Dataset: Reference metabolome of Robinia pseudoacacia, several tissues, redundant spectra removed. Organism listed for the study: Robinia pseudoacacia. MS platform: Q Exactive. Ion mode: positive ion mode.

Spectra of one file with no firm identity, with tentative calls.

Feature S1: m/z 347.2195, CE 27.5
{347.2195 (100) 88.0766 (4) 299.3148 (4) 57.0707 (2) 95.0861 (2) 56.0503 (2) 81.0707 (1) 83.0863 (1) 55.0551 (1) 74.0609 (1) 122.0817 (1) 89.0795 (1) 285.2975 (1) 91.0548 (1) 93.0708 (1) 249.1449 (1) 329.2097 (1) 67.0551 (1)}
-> Mass differences fit H2O to 329.2097. By mass alone: 122.0817 C4H12NO3+, 95.0861 C7H11+, 91.0548 C7H7+. Commonly read as 91.0548 (benzyl or tropylium), though other structures fit.

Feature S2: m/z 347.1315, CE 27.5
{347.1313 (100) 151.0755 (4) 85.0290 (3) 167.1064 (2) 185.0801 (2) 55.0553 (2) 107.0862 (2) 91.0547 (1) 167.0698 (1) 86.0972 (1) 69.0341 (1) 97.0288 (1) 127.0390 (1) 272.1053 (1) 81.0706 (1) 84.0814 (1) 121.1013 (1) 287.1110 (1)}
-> Mass differences fit C2H4O2 to 287.1110, C6H10O5 to 185.0801. By mass alone: 127.0390 C6H7O3+, 121.1013 C9H13+, 107.0862 C8H11+, 97.0288 C5H5O2+, 91.0547 C7H7+, 85.0290 C4H5O2+, 84.0814 C5H10N+, 69.0341 C4H5O+. Commonly read as 91.0547 (benzyl or tropylium), 84.0814 (lysine or pipecolate immonium), though other structures fit.

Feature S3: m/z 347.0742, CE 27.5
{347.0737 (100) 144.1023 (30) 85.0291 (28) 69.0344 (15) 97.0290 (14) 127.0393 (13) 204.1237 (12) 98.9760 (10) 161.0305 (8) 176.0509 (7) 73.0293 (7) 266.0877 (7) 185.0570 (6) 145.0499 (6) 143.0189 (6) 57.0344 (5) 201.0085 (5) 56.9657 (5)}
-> By mass alone: 145.0499 C6H9O4+, 144.1023 C7H14NO2+, 127.0393 C6H7O3+, 97.0290 C5H5O2+, 85.0291 C4H5O2+.

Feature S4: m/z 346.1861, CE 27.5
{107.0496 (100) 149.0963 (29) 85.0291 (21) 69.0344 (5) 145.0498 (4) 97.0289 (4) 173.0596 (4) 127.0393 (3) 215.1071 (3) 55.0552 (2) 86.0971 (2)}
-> [M+NH4]+ of C16H24O7; a weak lead is Rhododendrin, CC(CCc1ccc(O)cc1)OC1OC(CO)C(O)C(O)C1O or something close to it.
Candidates for C16H24O7 [M+NH4]+, with the chance of each: Rhododendrin, CC(CCc1ccc(O)cc1)OC1OC(CO)C(O)C(O)C1O, p=0.70; CC(O)CCc1ccc(OC2OC(CO)C(O)C(O)C2O)cc1, p=0.06; none of these, p=0.24
Annotated peaks: 149.0963 C10H13O+; 145.0498 C6H9O4+; 107.0496 C7H7O+; 85.0291 C4H5O2+; 69.0344 C4H5O+

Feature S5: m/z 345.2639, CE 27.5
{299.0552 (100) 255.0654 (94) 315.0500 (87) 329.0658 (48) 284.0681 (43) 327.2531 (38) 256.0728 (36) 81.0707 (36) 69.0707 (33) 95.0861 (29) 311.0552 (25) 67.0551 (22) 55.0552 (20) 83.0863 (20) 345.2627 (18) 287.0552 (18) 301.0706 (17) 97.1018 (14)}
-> Ion formula probably C19H37O5+.

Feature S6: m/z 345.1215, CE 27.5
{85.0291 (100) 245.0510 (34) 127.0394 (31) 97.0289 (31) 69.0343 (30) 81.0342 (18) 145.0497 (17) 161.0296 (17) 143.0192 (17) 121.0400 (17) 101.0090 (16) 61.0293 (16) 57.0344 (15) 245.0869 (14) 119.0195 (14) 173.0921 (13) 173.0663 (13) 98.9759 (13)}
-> Ion formula probably C12H25O9S+.
Annotated peaks: 245.0869 C7H17O9+; 145.0497 C6H9O4+; 143.0192 C2H7O7+; 127.0394 C6H7O3+; 97.0289 C5H5O2+; 85.0291 C4H5O2+; 81.0342 C5H5O+; 69.0343 C4H5O+; 61.0293 C2H5O2+; 57.0344 C3H5O+

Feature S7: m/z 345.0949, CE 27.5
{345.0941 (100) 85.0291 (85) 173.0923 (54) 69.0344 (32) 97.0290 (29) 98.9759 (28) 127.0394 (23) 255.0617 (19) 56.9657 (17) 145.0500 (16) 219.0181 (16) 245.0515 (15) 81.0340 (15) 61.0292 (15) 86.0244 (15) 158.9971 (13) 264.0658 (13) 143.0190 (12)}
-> By mass alone: 173.0923 C7H13N2O3+, 145.0500 C6H9O4+, 127.0394 C6H7O3+, 97.0290 C5H5O2+, 86.0244 C3H4NO2+, 85.0291 C4H5O2+, 81.0340 C5H5O+.

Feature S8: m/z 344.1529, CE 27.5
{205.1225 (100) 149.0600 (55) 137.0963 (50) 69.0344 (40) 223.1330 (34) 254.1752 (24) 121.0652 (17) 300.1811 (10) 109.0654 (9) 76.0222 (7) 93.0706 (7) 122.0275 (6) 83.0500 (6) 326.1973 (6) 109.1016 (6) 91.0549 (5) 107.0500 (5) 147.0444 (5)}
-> Likely formula C16H25NO5S ([M+H]+, ion C16H26NO5S+).
Annotated peaks: 300.1811 C15H26NO5+ (loss of CS); 254.1752 C14H24NO3+ (loss of C2H2O2S); 223.1330 C13H19O3+; 205.1225 C13H17O2+; 149.0600 C9H9O2+; 147.0444 C9H7O2+; 137.0963 C9H13O+; 122.0275 C3H8NO2S+; 121.0652 C8H9O+; 109.1016 C8H13+; 109.0654 C7H9O+; 107.0500 C7H7O+; 93.0706 C7H9+; 91.0549 C7H7+; 83.0500 C5H7O+; 76.0222 C2H6NS+; 69.0344 C4H5O+

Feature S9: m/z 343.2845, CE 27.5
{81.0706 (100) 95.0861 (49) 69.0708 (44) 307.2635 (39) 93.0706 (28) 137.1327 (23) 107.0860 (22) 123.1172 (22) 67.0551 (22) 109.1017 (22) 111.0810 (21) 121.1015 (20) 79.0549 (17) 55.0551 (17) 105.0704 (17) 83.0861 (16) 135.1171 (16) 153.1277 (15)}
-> Likely formula C20H38O4 ([M+H]+, ion C20H39O4+).
Annotated peaks: 307.2635 C20H35O2+ (loss of 2 H2O); 153.1277 C10H17O+; 137.1327 C10H17+; 135.1171 C10H15+; 123.1172 C9H15+; 121.1015 C9H13+; 111.0810 C7H11O+; 109.1017 C8H13+; 107.0860 C8H11+; 105.0704 C8H9+; 95.0861 C7H11+; 93.0706 C7H9+; 83.0861 C6H11+; 81.0706 C6H9+; 79.0549 C6H7+; 69.0708 C5H9+; 67.0551 C5H7+; 55.0551 C4H7+

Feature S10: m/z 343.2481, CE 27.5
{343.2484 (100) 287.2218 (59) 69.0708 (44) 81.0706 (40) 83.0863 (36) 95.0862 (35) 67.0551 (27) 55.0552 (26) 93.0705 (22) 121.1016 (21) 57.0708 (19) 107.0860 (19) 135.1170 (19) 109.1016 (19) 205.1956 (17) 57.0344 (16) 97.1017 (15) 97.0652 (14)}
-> Likely formula C19H34O5 ([M+H]+, ion C19H35O5+).
Annotated peaks: 343.2484 C19H35O5+ (precursor); 287.2218 C16H31O4+ (loss of C3H4O); 205.1956 C15H25+; 135.1170 C10H15+; 121.1016 C9H13+; 109.1016 C8H13+; 107.0860 C8H11+; 97.1017 C7H13+; 97.0652 C6H9O+; 95.0862 C7H11+; 93.0705 C7H9+; 83.0863 C6H11+; 81.0706 C6H9+; 69.0708 C5H9+; 67.0551 C5H7+; 57.0708 C4H9+; 57.0344 C3H5O+; 55.0552 C4H7+

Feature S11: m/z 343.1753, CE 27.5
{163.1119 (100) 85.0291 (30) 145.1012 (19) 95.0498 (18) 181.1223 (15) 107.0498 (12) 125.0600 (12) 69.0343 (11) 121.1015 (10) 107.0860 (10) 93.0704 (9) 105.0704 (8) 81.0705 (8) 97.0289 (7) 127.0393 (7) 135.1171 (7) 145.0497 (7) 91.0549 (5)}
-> Likely formula C17H26O7 ([M+H]+, ion C17H27O7+).
Candidates for C17H26O7 [M+H]+, with the chance of each: Jasmolone glucoside, CCC=CCC1=C(C)C(OC2OC(CO)C(O)C(O)C2O)CC1=O, p=0.13; none of these, p=0.87
Annotated peaks: 181.1223 C11H17O2+; 163.1119 C11H15O+; 145.1012 C11H13+; 145.0497 C6H9O4+; 135.1171 C10H15+; 127.0393 C6H7O3+; 125.0600 C7H9O2+; 121.1015 C9H13+; 107.0860 C8H11+; 107.0498 C7H7O+; 105.0704 C8H9+; 97.0289 C5H5O2+; 95.0498 C6H7O+; 93.0704 C7H9+; 91.0549 C7H7+; 85.0291 C4H5O2+; 81.0705 C6H9+; 69.0343 C4H5O+

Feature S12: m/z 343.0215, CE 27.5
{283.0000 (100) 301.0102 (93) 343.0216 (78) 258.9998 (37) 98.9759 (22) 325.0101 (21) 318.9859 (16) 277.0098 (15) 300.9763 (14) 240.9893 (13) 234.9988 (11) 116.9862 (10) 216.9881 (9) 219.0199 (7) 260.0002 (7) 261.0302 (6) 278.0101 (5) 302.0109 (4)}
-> Likely metal adduct ion.

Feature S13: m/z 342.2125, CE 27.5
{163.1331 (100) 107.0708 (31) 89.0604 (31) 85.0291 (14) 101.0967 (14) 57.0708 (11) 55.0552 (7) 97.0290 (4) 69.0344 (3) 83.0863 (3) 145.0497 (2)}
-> Likely CCCCOCCOCCOC1OC(CO)C(O)C(O)C1O or a close isomer (C14H28O8, [M+NH4]+).
Candidates for C14H28O8 [M+NH4]+, with the chance of each: CCCCOCCOCCOC1OC(CO)C(O)C(O)C1O, p=0.74; none of these, p=0.26
Annotated peaks: 163.1331 C8H19O3+; 107.0708 C4H11O3+; 101.0967 C6H13O+; 89.0604 C4H9O2+; 85.0291 C4H5O2+; 57.0708 C4H9+; 55.0552 C4H7+

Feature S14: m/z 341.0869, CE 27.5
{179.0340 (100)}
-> [M+H]+ of C15H16O9; a weak lead is Esculin, O=c1ccc2cc(OC3OC(CO)C(O)C(O)C3O)c(O)cc2o1 or something close to it.
Candidates for C15H16O9 [M+H]+, with the chance of each: Esculin, O=c1ccc2cc(OC3OC(CO)C(O)C(O)C3O)c(O)cc2o1, p=0.22; none of these, p=0.78
Annotated peaks: 179.0340 C9H7O4+

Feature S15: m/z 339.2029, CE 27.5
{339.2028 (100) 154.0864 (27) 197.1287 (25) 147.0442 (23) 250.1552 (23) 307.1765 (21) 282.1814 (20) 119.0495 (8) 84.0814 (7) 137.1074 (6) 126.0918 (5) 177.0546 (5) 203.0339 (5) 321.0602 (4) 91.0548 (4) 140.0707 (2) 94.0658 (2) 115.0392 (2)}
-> Mass differences fit CH4O to 307.1765. Candidate ion formulas, none certain: C16H27N4O4+ 0.59. The first would be C16H26N4O4 as [M+H]+. Assuming C16H27N4O4+: fragment formulas: 307.1765 C15H23N4O3+, 282.1814 C14H24N3O3+, 250.1552 C13H20N3O2+, 197.1287 C10H17N2O2+, 177.0546 C10H9O3+, 154.0864 C8H12NO2+, 147.0442 C9H7O2+, 140.0707 C7H10NO2+, 137.1074 C8H13N2+, 126.0918 C7H12NO+, 119.0495 C8H7O+, 115.0392 C5H7O3+, 94.0658 C6H8N+, 91.0548 C7H7+, 84.0814 C5H10N+.
